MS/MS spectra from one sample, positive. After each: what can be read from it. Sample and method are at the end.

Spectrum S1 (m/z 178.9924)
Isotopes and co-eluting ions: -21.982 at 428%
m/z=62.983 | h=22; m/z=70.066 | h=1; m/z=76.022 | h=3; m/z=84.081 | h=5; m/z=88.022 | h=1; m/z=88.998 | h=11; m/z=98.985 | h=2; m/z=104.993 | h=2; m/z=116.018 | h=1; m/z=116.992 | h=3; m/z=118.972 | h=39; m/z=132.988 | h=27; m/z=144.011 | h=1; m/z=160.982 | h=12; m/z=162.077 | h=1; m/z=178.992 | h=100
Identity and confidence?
Mass differences fit H2O to 160.982, CH2O2 to 132.988, C2H4O2 to 118.972. RT 87 s. CE 30.

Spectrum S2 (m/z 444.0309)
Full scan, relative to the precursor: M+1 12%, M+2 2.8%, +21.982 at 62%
m/z=97.029 | h=7 | assignment=C5H5O2+; m/z=152.057 | h=100 | assignment=C5H6N5O+; m/z=153.061 | h=3
Best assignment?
[M+H]+ of C10H15N5O11P2; a weak lead is Guanosine diphosphate, Nc1nc(=O)c2ncn(C3OC(COP(=O)(O)OP(=O)(O)O)C(O)C3O)c2[nH]1 or something close to it. Likely class: Purine nucleotides. RT 86 s. CE 30.
Ranked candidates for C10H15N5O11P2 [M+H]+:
Guanosine diphosphate, Nc1nc(=O)c2ncn(C3OC(COP(=O)(O)OP(=O)(O)O)C(O)C3O)c2[nH]1, p=0.40
N=C1c2ncn(C3OC(COP(=O)(O)OP(=O)(O)O)C(O)C3O)c2NC2ON12, p=0.04
not listed, p=0.56

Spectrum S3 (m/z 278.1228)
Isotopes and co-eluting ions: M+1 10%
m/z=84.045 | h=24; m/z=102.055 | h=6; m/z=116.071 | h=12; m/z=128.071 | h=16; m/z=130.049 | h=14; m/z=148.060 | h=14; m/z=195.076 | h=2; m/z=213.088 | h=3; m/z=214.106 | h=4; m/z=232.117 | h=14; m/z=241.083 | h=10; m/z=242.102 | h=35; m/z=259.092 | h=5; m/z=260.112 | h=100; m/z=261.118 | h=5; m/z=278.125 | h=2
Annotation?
Tentative composition C11H20NO7+. This spectrum alone may not be enough to confirm it. RT 86 s. CE 30.

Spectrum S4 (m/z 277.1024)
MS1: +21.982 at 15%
m/z=84.045 | h=52 | assignment=C4H6NO+; m/z=102.055 | h=36 | assignment=C4H8NO2+; m/z=116.071 | h=3; m/z=128.071 | h=4; m/z=130.049 | h=85 | assignment=C5H8NO3+; m/z=131.054 | h=2; m/z=142.949 | h=5; m/z=148.060 | h=100; m/z=149.065 | h=2; m/z=168.065 | h=5 | assignment=C8H10NO3+; m/z=178.992 | h=22; m/z=195.078 | h=2; m/z=196.061 | h=4 | assignment=C9H10NO4+ (loss of CH7NO3); m/z=213.088 | h=2; m/z=214.071 | h=17; m/z=232.117 | h=3; m/z=235.169 | h=2; m/z=241.083 | h=9 | assignment=C10H13N2O5+ (loss of 2 H2O); m/z=242.102 | h=10; m/z=259.093 | h=5 | assignment=C10H15N2O6+ (loss of H2O); m/z=260.112 | h=26; m/z=277.103 | h=5 | assignment=precursor
Which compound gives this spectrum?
Likely formula C10H16N2O7 ([M+H]+, ion C10H17N2O7+). A better scan would help confirm this. RT 87 s. CE 30.
Ranked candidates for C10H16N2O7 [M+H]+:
Glu-glu, NC(CCC(=O)O)C(=O)NC(CCC(=O)O)C(=O)O, p=0.10
.gamma.-Glutamyl-L-glutamic Acid, NC(CCC(=O)NC(CCC(=O)O)C(=O)O)C(=O)O, p=0.03
not listed, p=0.87

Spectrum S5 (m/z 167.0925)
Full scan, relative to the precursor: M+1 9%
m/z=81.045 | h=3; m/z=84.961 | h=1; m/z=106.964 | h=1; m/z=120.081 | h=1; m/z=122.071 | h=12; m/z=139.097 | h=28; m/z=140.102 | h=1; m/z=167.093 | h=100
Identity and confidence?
Tentative composition C7H11N4O+. This spectrum alone may not be enough to confirm it. RT 88 s. CE 30.

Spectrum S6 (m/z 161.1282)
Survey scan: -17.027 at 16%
m/z=55.055 | h=3; m/z=60.082 | h=14 | assignment=C3H10N+; m/z=72.082 | h=20 | assignment=C4H10N+ (loss of C3H7NO2); m/z=84.045 | h=21 | assignment=C4H6NO+ (loss of C3H11NO); m/z=101.060 | h=20 | assignment=C5H9O2+ (loss of C2H8N2); m/z=102.055 | h=16 | assignment=C4H8NO2+ (loss of C3H9N); m/z=116.071 | h=4 | assignment=C5H10NO2+ (loss of C2H7N); m/z=144.102 | h=100 | assignment=C7H14NO2+ (loss of NH3); m/z=145.106 | h=3; m/z=161.126 | h=44
Identity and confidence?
Composition C7H17N2O2+; not identified further. A better scan would help confirm this. RT 86 s. CE 30.

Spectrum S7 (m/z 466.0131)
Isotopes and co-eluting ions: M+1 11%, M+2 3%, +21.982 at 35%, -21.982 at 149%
m/z=97.029 | h=12 | assignment=C5H5O2+; m/z=119.011 | h=4; m/z=152.057 | h=2; m/z=174.040 | h=58; m/z=198.976 | h=8 | assignment=C2H4N2O7P+; m/z=200.933 | h=100; m/z=216.988 | h=31 | assignment=C5H7NaO6P+; m/z=250.094 | h=5 | assignment=C10H12N5O3+; m/z=296.953 | h=15; m/z=314.963 | h=2
What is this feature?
Composition C10H15N5NaO11P2+; not identified further. RT 87 s. CE 30.

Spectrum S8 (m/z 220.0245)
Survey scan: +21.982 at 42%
m/z=62.983 | h=3; m/z=72.045 | h=9 | assignment=C3H6NO+; m/z=84.081 | h=22 | assignment=C5H10N+; m/z=90.056 | h=86 | assignment=C3H8NO2+; m/z=91.059 | h=2; m/z=100.113 | h=61; m/z=100.992 | h=3; m/z=101.116 | h=2; m/z=102.055 | h=4; m/z=129.102 | h=42; m/z=130.049 | h=17 | assignment=C5H8NO3+ (loss of H3NaO2S); m/z=139.086 | h=2; m/z=142.050 | h=7; m/z=147.113 | h=18; m/z=148.004 | h=100 | assignment=C2H7NNaO3S+ (loss of C3H4O2); m/z=156.065 | h=34; m/z=157.068 | h=3; m/z=157.987 | h=4; m/z=173.092 | h=4; m/z=174.077 | h=10; m/z=178.009 | h=6; m/z=184.060 | h=10; m/z=190.986 | h=4; m/z=201.125 | h=4; m/z=202.070 | h=39; m/z=203.074 | h=6; m/z=208.997 | h=2; m/z=220.027 | h=35 | assignment=precursor
What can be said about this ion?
Tentative composition C5H11NNaO5S+. This ion alone may not settle the call. RT 87 s. CE 30.

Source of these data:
Source: Homo sapiens
Acquired on: Agilent 6545 QTOF
Sample metadata: strain: MDA-MB-231; material: breast cancer cells; genotype: control (empty vector); extract: 80% methanol; chromatography: Reversed phase; Agilent InfityLab Poroshell 120 SB-C18 (100 x 2.1mm, 2.7um)
Title: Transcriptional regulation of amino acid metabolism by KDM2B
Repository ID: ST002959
